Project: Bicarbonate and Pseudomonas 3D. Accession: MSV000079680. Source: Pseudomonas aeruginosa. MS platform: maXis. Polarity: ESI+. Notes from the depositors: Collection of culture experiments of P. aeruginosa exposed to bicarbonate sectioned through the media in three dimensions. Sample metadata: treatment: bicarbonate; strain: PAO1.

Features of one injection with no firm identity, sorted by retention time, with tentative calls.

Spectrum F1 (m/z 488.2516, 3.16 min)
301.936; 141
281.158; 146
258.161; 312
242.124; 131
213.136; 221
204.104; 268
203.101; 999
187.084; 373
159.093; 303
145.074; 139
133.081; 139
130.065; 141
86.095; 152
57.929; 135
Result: Fragments with one fitting formula: 130.065 C9H8N+.

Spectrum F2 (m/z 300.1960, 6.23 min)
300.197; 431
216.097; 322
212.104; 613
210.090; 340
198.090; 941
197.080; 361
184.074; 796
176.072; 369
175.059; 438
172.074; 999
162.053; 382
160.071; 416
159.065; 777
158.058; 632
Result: Unknown.

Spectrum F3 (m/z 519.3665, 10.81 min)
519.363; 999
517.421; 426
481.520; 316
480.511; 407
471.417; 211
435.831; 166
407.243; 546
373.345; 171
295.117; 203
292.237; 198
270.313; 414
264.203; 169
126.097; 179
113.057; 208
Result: Unassigned.

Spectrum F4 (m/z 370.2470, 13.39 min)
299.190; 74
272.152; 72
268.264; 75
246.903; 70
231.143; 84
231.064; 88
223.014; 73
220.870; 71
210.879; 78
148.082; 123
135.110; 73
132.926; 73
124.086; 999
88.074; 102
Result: Fragments with one fitting formula: 88.074 C4H10NO+.
